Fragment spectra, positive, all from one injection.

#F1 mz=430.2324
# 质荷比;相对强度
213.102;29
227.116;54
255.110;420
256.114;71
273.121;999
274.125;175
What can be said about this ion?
Likely formula C23H31N3O5 ([M+H]+, ion C23H32N3O5+). (p = 0.73). RT = 3.7 min.
Fragment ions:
273.121 C15H17N2O3+ (C8H15NO2 lost)
255.110 C15H15N2O2+ (C8H17NO3 lost)
227.116 C14H15N2O+

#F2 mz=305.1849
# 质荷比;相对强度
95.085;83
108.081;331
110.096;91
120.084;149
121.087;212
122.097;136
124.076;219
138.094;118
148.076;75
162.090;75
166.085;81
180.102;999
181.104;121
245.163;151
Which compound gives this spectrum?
Ion formula probably C17H25N2O3+. (p = 0.66). RT = 3.9 min.
Fragment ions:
245.163 C15H21N2O+ (C2H4O2 lost)
180.102 C10H14NO2+ (C7H11NO lost)
166.085 C9H12NO2+ (C8H13NO lost)
162.090 C10H12NO+ (C7H13NO2 lost)
148.076 C9H10NO+ (C8H15NO2 lost)
124.076 C7H10NO+ (C10H15NO2 lost)
122.097 C8H12N+ (C9H13NO3 lost)
121.087 C8H11N+•
110.096 C7H12N+ (C10H13NO3 lost)
108.081 C7H10N+ (C10H15NO3 lost)
95.085 C7H11+

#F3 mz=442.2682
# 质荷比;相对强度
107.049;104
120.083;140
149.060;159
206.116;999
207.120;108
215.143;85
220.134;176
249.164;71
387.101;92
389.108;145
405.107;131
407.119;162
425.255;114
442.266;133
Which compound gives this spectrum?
Ion formula probably C25H36N3O4+. (p = 0.55). RT = 3.6 min.
Fragment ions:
442.266 precursor
249.164 C19H21+ (C6H15N3O4 lost)
220.134 C13H18NO2+
215.143 C15H19O+
206.116 C12H16NO2+
149.060 C9H9O2+
107.049 C7H7O+

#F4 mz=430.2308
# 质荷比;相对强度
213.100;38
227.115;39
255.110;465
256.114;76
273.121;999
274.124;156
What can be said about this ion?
Likely formula C23H31N3O5 ([M+H]+, ion C23H32N3O5+). (p = 0.73). RT = 3.6 min.
Fragment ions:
273.121 C15H17N2O3+ (C8H15NO2 lost)
255.110 C15H15N2O2+ (C8H17NO3 lost)

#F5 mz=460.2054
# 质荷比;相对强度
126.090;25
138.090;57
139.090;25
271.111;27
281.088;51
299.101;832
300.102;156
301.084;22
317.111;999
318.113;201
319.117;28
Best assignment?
Ion formula probably C23H30N3O7+. (p = 0.73). RT = 3.6 min.
Fragment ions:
317.111 C16H17N2O5+ (C7H13NO2 lost)
299.101 C16H15N2O4+ (C7H15NO3 lost)
138.090 C8H12NO+

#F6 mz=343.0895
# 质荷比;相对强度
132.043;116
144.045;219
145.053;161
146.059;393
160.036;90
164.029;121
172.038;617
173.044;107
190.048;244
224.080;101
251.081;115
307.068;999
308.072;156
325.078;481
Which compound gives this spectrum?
Likely formula C17H14N2O6 ([M+H]+, ion C17H15N2O6+). (p = 0.89). RT = 3.7 min.
Fragment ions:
325.078 C17H13N2O5+ (H2O lost)
307.068 C17H11N2O4+ (2 H2O lost)
251.081 C15H11N2O2+ (C2H4O4 lost)
190.048 C10H8NO3+ (C7H7NO3 lost)
172.038 C10H6NO2+ (C7H9NO4 lost)
146.059 C9H8NO+ (C8H7NO5 lost)
145.053 C9H7NO+•
144.045 C9H6NO+ (C8H9NO5 lost)
132.043 C8H6NO+

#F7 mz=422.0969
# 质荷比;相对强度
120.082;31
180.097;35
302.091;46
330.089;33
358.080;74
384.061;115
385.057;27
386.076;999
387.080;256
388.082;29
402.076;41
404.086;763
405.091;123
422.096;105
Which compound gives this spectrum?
Ion formula probably C21H16N3O7+. (p = 0.66). RT = 3.9 min.
Fragment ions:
422.096 precursor
404.086 C21H14N3O6+ (H2O lost)
386.076 C21H12N3O5+ (2 H2O lost)
358.080 C20H12N3O4+ (CH2O2 + H2O lost)
302.091 C18H12N3O2+ (C3H4O5 lost)

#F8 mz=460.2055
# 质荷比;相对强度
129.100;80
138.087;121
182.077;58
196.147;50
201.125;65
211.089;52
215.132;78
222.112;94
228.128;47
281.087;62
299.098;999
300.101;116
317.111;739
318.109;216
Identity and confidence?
Ion formula probably C23H30N3O7+. (p = 0.73). RT = 3.4 min.
Fragment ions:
317.111 C16H17N2O5+ (C7H13NO2 lost)
299.098 C13H17NO7+•
222.112 C12H16NO3+
182.077 C4H12N3O5+
138.087 C3H12N3O3+

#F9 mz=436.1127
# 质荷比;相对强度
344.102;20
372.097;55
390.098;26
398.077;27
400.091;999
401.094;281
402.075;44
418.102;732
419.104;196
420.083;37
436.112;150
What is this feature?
Losses from the precursor: H2O to 418.102, 2 H2O to 400.091. Candidate ion formulas, none certain: C19H19FN3O8+, score 0.75; C20H20F2N3O4S+, score 0.25. If right, neutral C19H18FN3O8, [M+H]+. If C19H19FN3O8+: fragment formulas: 418.102 C19H17FN3O7+, 400.091 C19H15FN3O6+, 372.097 C18H15FN3O5+. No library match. RT = 3.8 min

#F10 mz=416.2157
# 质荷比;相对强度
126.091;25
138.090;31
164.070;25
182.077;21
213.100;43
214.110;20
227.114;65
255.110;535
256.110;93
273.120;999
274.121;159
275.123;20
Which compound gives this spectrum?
Ion formula probably C22H30N3O5+. Some main peaks are unassigned, so the spectrum may be mixed. RT = 3.6 min

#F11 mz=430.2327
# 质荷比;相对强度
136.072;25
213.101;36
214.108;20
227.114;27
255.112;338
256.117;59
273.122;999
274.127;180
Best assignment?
Likely formula C23H31N3O5 ([M+H]+, ion C23H32N3O5+). (p = 0.72). RT = 3.6 min.
Fragment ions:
273.122 C15H17N2O3+ (C8H15NO2 lost)
255.112 C15H15N2O2+ (C8H17NO3 lost)

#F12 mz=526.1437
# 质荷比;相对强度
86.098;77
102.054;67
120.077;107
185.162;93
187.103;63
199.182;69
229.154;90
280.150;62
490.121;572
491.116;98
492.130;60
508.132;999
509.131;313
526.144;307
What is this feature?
Losses from the precursor: H2O to 508.132, 2 H2O to 490.121. Fragments with one fitting formula: 102.054 C4H8NO2+. Formula: undetermined. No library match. RT = 3.5 min

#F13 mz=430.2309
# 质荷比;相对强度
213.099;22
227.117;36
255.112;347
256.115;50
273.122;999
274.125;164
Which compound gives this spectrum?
Likely formula C23H31N3O5 ([M+H]+, ion C23H32N3O5+). (p = 0.73). RT = 3.7 min.
Fragment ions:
273.122 C15H17N2O3+ (C8H15NO2 lost)
255.112 C15H15N2O2+ (C8H17NO3 lost)

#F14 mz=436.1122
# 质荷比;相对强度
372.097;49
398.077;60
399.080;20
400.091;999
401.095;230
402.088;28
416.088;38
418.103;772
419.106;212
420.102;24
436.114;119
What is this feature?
Losses from the precursor: H2O to 418.103, 2 H2O to 400.091. Formula: undetermined. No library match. RT = 3.9 min

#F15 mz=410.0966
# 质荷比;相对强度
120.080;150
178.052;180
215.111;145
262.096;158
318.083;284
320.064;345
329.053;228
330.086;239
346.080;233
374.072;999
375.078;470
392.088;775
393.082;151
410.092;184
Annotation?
Likely formula C20H15N3O7 ([M+H]+, ion C20H16N3O7+). This scan alone may not settle the call. (p = 0.91). RT = 3.5 min.
Fragment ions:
410.092 precursor
392.088 C20H14N3O6+ (H2O lost)
346.080 C19H12N3O4+ (CH2O2 + H2O lost)
330.086 C19H12N3O3+ (CH4O4 lost)
320.064 C17H10N3O4+ (C3H6O3 lost)
262.096 C16H12N3O+ (C4H4O6 lost)
120.080 C8H10N+

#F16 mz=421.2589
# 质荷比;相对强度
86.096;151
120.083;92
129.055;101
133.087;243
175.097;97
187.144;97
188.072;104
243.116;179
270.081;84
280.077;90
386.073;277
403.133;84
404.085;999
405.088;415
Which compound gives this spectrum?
Fragments with one fitting formula: 86.096 C5H12N+. Formula: undetermined. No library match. RT = 3.8 min

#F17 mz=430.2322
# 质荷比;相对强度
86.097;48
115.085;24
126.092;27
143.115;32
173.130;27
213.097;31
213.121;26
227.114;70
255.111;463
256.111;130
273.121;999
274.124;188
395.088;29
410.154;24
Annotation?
Likely formula C23H31N3O5 ([M+H]+, ion C23H32N3O5+). (p = 0.70). RT = 3.5 min.
Fragment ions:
273.121 C15H17N2O3+ (C8H15NO2 lost)
255.111 C15H15N2O2+ (C8H17NO3 lost)
86.097 C5H12N+

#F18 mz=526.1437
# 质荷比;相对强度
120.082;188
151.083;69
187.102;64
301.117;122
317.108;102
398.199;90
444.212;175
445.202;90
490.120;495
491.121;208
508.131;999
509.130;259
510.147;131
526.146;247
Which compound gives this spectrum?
Candidate ion formulas, none certain: C26H28N3O5S2+, score 0.12. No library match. RT = 3.4 min

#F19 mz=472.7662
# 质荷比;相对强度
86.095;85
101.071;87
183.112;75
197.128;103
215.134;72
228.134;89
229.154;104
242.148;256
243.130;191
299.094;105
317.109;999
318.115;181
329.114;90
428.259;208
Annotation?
Fragments with one fitting formula: 101.071 C4H9N2O+, 86.095 C5H12N+. Formula: undetermined. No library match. RT = 3.6 min

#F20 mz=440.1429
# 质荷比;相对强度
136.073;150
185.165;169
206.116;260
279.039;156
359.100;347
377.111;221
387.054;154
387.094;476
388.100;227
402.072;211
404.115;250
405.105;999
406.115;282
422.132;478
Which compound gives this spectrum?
Likely formula C22H21N3O7 ([M+H]+, ion C22H22N3O7+). (p = 0.72). RT = 3.7 min.
Fragment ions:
422.132 C22H20N3O6+ (H2O lost)
406.115 C22H18N2O6+•
405.105 C22H17N2O6+ (H2O + NH3 lost)
387.094 C22H15N2O5+ (2 H2O + NH3 lost)
377.111 C21H17N2O5+ (CH5NO2 lost)
359.100 C21H15N2O4+ (CH7NO3 lost)
206.116 C12H16NO2+

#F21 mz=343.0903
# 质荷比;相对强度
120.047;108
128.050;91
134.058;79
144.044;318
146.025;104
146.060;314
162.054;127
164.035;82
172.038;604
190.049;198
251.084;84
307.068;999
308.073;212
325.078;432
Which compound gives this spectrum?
Likely formula C17H14N2O6 ([M+H]+, ion C17H15N2O6+). (p = 0.89). RT = 3.7 min.
Fragment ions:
325.078 C17H13N2O5+ (H2O lost)
307.068 C17H11N2O4+ (2 H2O lost)
190.049 C10H8NO3+ (C7H7NO3 lost)
172.038 C10H6NO2+ (C7H9NO4 lost)
162.054 C9H8NO2+ (C8H7NO4 lost)
146.060 C9H8NO+ (C8H7NO5 lost)
144.044 C9H6NO+ (C8H9NO5 lost)
134.058 C8H8NO+

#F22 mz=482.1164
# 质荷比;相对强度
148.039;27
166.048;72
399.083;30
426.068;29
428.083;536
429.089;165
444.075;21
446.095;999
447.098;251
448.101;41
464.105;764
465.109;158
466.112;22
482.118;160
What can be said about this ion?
Losses from the precursor: H2O to 464.105, 2 H2O to 446.095, 3 H2O to 428.083. Formula: undetermined. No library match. RT = 3.7 min

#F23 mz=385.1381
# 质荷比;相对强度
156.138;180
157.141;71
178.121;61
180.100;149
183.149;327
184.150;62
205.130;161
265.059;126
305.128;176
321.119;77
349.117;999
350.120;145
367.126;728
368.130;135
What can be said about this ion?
Losses from the precursor: H2O to 367.126, 2 H2O to 349.117. Formula: undetermined. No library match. RT = 3.9 min

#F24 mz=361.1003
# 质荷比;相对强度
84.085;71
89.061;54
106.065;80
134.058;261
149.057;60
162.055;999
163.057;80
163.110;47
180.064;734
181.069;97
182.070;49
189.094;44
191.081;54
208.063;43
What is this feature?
Likely formula C17H16N2O7 ([M+H]+, ion C17H17N2O7+). (p = 0.86). RT = 3.7 min.
Fragment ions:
191.081 C10H11N2O2+ (C7H6O5 lost)
180.064 C9H10NO3+ (C8H7NO4 lost)
162.055 C9H8NO2+ (C8H9NO5 lost)
134.058 C8H8NO+
106.065 C7H8N+

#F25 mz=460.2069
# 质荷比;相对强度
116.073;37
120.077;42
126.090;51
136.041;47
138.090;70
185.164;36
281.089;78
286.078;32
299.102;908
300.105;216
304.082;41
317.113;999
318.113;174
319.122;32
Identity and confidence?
Ion formula probably C23H30N3O7+. (p = 0.73). RT = 3.5 min.
Fragment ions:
318.113 C20H16NO3+ (C3H14N2O4 lost)
317.113 C16H17N2O5+ (C7H13NO2 lost)
304.082 C15H14NO6+ (C8H16N2O lost)
299.102 C16H15N2O4+ (C7H15NO3 lost)
281.089 C16H13N2O3+ (C7H17NO4 lost)
138.090 C8H12NO+
126.090 C7H12NO+

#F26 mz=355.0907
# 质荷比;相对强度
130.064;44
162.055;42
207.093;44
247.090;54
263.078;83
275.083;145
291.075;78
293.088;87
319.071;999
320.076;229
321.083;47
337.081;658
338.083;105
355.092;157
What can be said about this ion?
Likely formula C18H14N2O6 ([M+H]+, ion C18H15N2O6+). (p = 0.78). RT = 3.5 min.
Ranked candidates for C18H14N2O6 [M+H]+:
pyrazolofluostatin B, CC1(O)c2[nH]nc3c(O)c4c(c(c23)C(O)C1O)C(=O)c1cccc(O)c1-4: 17%
something else: 83%
Fragment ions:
355.092 precursor
337.081 C18H13N2O5+ (H2O lost)
319.071 C18H11N2O4+ (2 H2O lost)
291.075 C17H11N2O3+ (CH2O2 + H2O lost)
162.055 C9H8NO2+ (C9H7NO4 lost)
130.064 C9H8N+

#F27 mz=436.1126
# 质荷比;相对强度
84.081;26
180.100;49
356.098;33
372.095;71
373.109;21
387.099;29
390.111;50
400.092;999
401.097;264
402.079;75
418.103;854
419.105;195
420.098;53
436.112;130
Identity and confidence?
Losses from the precursor: H2O to 418.103, 2 H2O to 400.092. Candidate ion formulas, none certain: C23H19FN3O3S+, score 0.25. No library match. RT = 3.8 min

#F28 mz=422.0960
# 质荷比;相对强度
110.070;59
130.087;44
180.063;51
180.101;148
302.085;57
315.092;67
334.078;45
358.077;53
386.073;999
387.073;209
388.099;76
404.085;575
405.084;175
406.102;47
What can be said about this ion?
Ion formula probably C21H16N3O7+. (p = 0.66). RT = 3.8 min.
Fragment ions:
404.085 C21H14N3O6+ (H2O lost)
386.073 C21H12N3O5+ (2 H2O lost)
180.063 C9H10NO3+
110.070 C5H8N3+

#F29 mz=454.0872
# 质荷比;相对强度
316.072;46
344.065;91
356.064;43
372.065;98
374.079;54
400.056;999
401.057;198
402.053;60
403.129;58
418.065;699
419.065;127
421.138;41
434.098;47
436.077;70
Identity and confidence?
Losses from the precursor: 2 H2O to 418.065, 3 H2O to 400.056. Candidate ion formulas, none certain: C18H17FN3O10+, score 0.15. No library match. RT = 3.8 min

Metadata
Mass spectrometer: maXis
Study design: Fecal sample LC-MS/MS data from patients with varying inflammatory bowel disease severity.
Run type: blank
Dataset: IBD Severity
Tags: IBD
